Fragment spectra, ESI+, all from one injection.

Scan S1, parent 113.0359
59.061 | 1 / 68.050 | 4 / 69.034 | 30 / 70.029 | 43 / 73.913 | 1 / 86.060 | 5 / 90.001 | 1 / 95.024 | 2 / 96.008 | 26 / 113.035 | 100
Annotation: Precursor loses HNCO to 70.029. Assigned ions: 96.008 C4H2NO2+, 95.024 C4H3N2O+, 70.029 C3H4NO+. [M+H]+ of C4H4N2O2; best candidate, uncertain: Uracil, O=c1cc[nH]c(=O)[nH]1. RT 418 s.
Structure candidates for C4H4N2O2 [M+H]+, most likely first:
Uracil, O=c1cc[nH]c(=O)[nH]1: 0.52
not listed: 0.48

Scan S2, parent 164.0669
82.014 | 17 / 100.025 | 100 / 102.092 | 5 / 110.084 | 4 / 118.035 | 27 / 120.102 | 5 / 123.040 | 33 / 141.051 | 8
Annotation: Probably not a sample metabolite as such: magnesium adduct ion, MgC6H10N3O+. RT 425 s.

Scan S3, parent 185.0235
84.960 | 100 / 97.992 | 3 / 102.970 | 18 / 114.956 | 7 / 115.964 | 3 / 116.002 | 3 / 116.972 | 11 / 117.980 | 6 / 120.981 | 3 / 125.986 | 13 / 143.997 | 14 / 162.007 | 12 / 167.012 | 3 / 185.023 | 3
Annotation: Probably not a sample metabolite as such: calcium adduct ion, CaC5H9N2O3+. RT 415 s.

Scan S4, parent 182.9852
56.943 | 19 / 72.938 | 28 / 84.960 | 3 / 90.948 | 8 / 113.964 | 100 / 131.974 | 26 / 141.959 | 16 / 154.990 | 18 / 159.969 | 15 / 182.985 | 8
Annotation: Reads as inorganic or metal-containing ion. RT 423 s.

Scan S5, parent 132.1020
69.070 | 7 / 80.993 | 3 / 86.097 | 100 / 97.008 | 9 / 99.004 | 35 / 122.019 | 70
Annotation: Precursor loses CH2O2 to 86.097. Assigned ions: 86.097 C5H12N+, 69.070 C5H9+. C6H14NO2+; most likely C6H13NO2 as [M+H]+. No structure assigned. Much of the strong signal is not assigned to this ion. RT 421 s.

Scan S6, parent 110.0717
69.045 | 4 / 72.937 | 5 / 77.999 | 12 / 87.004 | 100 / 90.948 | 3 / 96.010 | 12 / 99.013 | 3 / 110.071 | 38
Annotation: Ion formula probably C5H8N3+. This scan alone may not settle the call. Much of the strong signal is not assigned to this ion. RT 418 s.

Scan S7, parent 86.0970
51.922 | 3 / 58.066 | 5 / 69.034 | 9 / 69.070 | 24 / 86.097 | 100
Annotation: Precursor loses NH3 to 69.070, C2H4 to 58.066. Fragment formulas: 69.070 C5H9+, 58.066 C3H8N+. C5H12N+; most likely C5H11N as [M+H]+. No structure assigned. RT 412 s.
Structure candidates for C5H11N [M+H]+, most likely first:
Piperidine, C1CCNCC1: 0.20
3-methylbutan-1-imine, CC(C)CC=N: 0.10
2-methylbutan-1-imine, CCC(C)C=N: 0.04
not listed: 0.66

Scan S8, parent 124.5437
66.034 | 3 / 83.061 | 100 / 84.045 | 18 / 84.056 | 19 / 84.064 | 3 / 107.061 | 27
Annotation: No confident formula. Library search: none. RT 412 s.

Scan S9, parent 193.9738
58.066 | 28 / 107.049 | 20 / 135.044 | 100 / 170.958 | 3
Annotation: No confident formula. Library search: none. RT 422 s.

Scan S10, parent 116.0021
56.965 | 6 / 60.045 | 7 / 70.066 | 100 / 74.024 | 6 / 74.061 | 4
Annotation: No confident formula. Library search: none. RT 412 s.

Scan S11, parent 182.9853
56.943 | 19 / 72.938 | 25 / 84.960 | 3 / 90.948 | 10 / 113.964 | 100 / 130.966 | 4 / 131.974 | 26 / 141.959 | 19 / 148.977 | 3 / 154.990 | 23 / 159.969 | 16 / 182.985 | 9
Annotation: Reads as inorganic or metal-containing ion. RT 413 s.

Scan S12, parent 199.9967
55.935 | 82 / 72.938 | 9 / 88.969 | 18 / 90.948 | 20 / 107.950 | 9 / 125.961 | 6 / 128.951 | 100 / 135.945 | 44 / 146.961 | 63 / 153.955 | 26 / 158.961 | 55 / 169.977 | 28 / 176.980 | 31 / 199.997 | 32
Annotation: Reads as inorganic or metal-containing ion. RT 417 s.

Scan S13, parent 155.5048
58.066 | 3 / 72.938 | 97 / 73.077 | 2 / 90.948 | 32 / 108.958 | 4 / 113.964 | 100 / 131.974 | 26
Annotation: Reads as inorganic or metal-containing ion. RT 420 s.

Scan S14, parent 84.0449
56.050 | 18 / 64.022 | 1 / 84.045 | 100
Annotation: Precursor loses CO to 56.050. Ion formula probably C4H6NO+. RT 406 s.

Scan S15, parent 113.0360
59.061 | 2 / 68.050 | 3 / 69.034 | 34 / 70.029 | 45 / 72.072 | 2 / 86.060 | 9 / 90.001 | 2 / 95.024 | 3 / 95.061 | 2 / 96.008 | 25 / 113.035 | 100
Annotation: Precursor loses HNCO to 70.029. Assigned ions: 96.008 C4H2NO2+, 95.024 C4H3N2O+, 70.029 C3H4NO+. [M+H]+ of C4H4N2O2; best candidate, uncertain: Uracil, O=c1cc[nH]c(=O)[nH]1. RT 429 s.
Structure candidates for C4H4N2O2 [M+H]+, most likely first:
Uracil, O=c1cc[nH]c(=O)[nH]1: 0.52
not listed: 0.48

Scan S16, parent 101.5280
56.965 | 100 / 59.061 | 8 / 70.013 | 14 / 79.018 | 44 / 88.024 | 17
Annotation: No confident formula. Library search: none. RT 410 s.

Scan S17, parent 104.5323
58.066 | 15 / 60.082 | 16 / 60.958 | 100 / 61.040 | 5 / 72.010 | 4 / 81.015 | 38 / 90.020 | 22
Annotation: No confident formula. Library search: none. RT 426 s.

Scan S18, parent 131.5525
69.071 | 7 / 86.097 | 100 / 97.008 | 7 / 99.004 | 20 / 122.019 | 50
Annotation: No confident formula. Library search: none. RT 427 s.

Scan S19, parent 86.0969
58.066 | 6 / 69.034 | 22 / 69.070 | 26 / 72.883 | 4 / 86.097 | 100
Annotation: Precursor loses NH3 to 69.070, C2H4 to 58.066. C5H12N+; most likely C5H11N as [M+H]+. No structure assigned. RT 424 s.
Structure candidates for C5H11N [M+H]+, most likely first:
Piperidine, C1CCNCC1: 0.20
3-methylbutan-1-imine, CC(C)CC=N: 0.10
2-methylbutan-1-imine, CCC(C)C=N: 0.04
not listed: 0.66

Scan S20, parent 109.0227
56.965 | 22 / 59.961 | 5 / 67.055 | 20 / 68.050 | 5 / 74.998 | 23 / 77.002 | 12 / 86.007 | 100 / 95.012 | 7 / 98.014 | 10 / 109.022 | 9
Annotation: No confident formula. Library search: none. RT 411 s.

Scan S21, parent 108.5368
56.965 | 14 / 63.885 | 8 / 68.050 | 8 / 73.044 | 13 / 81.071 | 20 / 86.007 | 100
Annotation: No confident formula. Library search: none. RT 409 s.

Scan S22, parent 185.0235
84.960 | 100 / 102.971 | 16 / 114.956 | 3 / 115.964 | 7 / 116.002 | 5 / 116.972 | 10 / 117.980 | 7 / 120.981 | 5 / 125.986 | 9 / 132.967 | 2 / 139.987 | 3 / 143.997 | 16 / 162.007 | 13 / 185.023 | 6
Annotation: Probably not a sample metabolite as such: calcium adduct ion, CaC5H9N2O3+. RT 425 s.

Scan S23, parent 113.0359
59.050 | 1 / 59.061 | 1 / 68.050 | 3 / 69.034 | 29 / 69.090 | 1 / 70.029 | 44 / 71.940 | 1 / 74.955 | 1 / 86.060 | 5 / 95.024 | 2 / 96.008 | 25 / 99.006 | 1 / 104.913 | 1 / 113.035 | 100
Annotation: Precursor loses HNCO to 70.029. [M+H]+ of C4H4N2O2; best candidate, uncertain: Uracil, O=c1cc[nH]c(=O)[nH]1. RT 407 s.
Structure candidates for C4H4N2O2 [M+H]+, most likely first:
Uracil, O=c1cc[nH]c(=O)[nH]1: 0.52
not listed: 0.48

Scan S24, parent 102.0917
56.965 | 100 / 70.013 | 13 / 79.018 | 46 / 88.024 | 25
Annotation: Ion formula probably C5H12NO+. The call may need more than this one scan. Much of the strong signal is not assigned to this ion. RT 421 s.

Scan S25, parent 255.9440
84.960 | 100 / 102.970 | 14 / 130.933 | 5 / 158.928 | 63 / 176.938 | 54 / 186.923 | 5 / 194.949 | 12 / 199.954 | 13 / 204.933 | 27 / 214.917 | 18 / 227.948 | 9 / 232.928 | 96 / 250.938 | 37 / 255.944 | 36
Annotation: Reads as inorganic or metal-containing ion. RT 419 s.

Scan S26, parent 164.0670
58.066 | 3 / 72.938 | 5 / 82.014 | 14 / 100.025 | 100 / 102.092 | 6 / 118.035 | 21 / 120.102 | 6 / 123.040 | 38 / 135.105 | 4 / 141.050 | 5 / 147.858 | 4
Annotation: Probably not a sample metabolite as such: magnesium adduct ion, MgC6H10N3O+. RT 413 s.

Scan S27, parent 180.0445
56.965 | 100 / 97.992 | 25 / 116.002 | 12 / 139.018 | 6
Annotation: Probably not a sample metabolite as such: calcium adduct ion, CaC6H10N3O+. RT 411 s.

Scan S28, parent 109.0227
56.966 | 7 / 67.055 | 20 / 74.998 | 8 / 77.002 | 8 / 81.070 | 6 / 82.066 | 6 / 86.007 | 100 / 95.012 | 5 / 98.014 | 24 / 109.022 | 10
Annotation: No confident formula. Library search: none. RT 423 s.

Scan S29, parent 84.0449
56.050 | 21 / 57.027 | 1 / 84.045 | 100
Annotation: Precursor loses CO to 56.050. The ion is C4H6NO+. This scan alone may not settle the call. RT 417 s.

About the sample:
MS platform: Q Exactive Plus
Preparation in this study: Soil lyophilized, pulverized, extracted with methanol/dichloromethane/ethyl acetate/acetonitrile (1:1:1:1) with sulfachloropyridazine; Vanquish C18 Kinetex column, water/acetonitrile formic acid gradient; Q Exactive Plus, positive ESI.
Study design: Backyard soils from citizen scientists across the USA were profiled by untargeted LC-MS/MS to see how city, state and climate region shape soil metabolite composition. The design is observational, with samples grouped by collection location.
This injection: state: FL; extract: methanol/dichloromethane/ethyl acetate/acetonitrile 1:1:1:1; setting: city: Saint Petersburg; method: C18 reverse phase, positive mode, Q Exactive Plus; material: backyard soil
Study: Universtiy of Oklahoma USA soils 2019
Tags: soil, citizen science
